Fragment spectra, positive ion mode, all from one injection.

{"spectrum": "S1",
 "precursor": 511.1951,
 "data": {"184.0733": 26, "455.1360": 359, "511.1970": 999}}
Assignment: Tentative composition C23H38NaO7P2+. Another ion of the same compound would help confirm this. tR 2.1 min.
Assigned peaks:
511.1970: precursor
455.1360: C19H30NaO7P2+ loss of C4H8

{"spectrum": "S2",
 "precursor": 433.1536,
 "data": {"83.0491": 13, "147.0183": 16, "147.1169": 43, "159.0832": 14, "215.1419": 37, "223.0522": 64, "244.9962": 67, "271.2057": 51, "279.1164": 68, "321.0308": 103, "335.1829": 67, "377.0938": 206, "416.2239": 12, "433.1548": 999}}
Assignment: Tentative composition C24H27NaO4P+. Another ion of the same compound would help confirm this. tR 2.1 min.
Assigned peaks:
433.1548: precursor
377.0938: C20H19NaO4P+ loss of C4H8
321.0308: C16H11NaO4P+
215.1419: C13H20NaO+
147.1169: C11H15+
147.0183: C3H9NaO3P+
83.0491: C5H7O+

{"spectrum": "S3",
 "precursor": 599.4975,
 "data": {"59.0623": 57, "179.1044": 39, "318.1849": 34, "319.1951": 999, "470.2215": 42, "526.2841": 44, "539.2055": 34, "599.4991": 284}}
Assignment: Tentative composition C34H67N2O6+. Another ion of the same compound would help confirm this. tR 1.8 min.

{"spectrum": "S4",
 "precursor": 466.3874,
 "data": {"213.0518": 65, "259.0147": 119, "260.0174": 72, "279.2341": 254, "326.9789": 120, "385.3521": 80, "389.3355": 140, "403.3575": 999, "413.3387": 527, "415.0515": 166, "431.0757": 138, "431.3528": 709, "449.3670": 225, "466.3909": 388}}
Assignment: Tentative composition C28H52NO4+. This scan alone may not settle the call. tR 2.0 min.
Assigned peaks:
466.3909: precursor
431.3528: C28H47O3+ loss of H2O + NH3
403.3575: C27H47O2+ loss of CH5NO2
Chance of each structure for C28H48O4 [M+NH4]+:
CC(C)CCCC(C)C1CCC2C(CC(=O)O)C(C3(C)CCC(O)CC3=O)CCC2(C)C1: 0.13
not listed: 0.87

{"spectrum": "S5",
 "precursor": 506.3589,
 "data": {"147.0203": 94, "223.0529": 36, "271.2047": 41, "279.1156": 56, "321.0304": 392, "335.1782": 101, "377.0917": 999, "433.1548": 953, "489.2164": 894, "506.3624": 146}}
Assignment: Tentative composition C26H53NO6P+. Much of the strong signal is not assigned to this ion. tR 2.0 min.

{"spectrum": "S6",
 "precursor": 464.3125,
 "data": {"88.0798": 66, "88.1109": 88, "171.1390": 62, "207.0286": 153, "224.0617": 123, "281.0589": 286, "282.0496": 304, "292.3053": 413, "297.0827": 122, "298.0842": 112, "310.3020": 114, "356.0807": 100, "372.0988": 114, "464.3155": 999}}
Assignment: Composition C23H47NO6P+; not identified further. This scan alone may not settle the call. tR 2.1 min.

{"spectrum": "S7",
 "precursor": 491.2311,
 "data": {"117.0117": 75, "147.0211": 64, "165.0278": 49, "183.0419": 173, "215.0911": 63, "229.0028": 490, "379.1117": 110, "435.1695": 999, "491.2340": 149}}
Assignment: Tentative composition C23H41O7P2+. Class: Benzene and substituted derivatives. tR 1.9 min.
Assigned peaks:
491.2340: precursor
435.1695: C19H33O7P2+ loss of C4H8
229.0028: C5H11O6P2+
147.0211: C5H8O3P+

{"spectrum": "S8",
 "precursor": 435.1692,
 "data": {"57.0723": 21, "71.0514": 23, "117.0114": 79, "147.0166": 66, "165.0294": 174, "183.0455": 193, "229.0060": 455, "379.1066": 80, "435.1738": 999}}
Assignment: Precursor loses C4H8 to 379.1066. Candidate ion formulas, none certain: C20H27N4O5S+, score 0.31. tR 1.9 min.

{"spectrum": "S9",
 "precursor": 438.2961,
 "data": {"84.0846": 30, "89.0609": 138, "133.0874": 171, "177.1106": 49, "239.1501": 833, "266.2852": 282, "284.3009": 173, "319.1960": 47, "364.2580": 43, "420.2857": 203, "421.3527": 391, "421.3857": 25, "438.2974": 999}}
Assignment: Composition C21H45NO6P+; not identified further. This scan alone may not settle the call. tR 2.0 min.

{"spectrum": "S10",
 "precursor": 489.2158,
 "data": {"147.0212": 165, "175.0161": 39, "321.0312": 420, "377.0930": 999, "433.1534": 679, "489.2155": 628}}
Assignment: Tentative composition C23H39O7P2+. Another ion of the same compound would help confirm this. tR 2.1 min.
Assigned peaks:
489.2155: precursor
433.1534: C19H31O7P2+ loss of C4H8
377.0930: C15H23O7P2+
147.0212: C5H8O3P+

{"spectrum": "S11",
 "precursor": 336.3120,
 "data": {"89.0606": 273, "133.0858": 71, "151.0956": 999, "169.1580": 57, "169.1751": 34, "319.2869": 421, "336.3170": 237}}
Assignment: Tentative composition C18H42NO4+. This scan alone may not settle the call. tR 1.8 min.

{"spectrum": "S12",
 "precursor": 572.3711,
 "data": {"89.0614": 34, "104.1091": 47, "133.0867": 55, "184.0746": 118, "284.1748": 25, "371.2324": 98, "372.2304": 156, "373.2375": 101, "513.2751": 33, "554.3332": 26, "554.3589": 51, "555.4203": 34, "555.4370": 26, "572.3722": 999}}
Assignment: Likely formula C30H54NO7P ([M+H]+, ion C30H55NO7P+). Class: Glycerophospholipids. tR 1.9 min.
Assigned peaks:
572.3722: precursor
554.3589: C30H53NO6P+ loss of H2O
372.2304: C19H35NO4P+
184.0746: C5H15NO4P+

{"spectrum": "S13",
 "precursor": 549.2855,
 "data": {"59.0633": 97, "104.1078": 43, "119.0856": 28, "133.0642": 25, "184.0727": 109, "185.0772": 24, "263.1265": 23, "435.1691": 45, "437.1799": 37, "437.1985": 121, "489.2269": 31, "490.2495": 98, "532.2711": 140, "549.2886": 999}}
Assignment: Small ions: 119.0856 C9H11+, 104.1078 C5H14NO+. Often a marker: 104.1078 (choline); isomers are possible. tR 1.9 min.

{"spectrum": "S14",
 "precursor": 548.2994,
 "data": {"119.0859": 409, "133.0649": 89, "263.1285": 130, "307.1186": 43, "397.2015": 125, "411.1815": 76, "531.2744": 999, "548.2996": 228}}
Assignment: Likely formula C33H38O6 ([M+NH4]+, ion C33H42NO6+). tR 2.1 min.
Assigned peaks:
548.2996: precursor
531.2744: C33H39O6+ loss of NH3
411.1815: C24H27O6+
397.2015: C24H29O5+
307.1186: C16H19O6+
263.1285: C15H19O4+
133.0649: C9H9O+
119.0859: C9H11+

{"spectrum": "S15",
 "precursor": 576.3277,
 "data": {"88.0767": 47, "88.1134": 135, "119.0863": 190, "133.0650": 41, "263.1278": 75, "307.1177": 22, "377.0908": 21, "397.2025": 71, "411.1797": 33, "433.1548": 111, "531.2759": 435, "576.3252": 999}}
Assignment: Small ions: 119.0863 C9H11+, 88.0767 C4H10NO+. tR 2.0 min.

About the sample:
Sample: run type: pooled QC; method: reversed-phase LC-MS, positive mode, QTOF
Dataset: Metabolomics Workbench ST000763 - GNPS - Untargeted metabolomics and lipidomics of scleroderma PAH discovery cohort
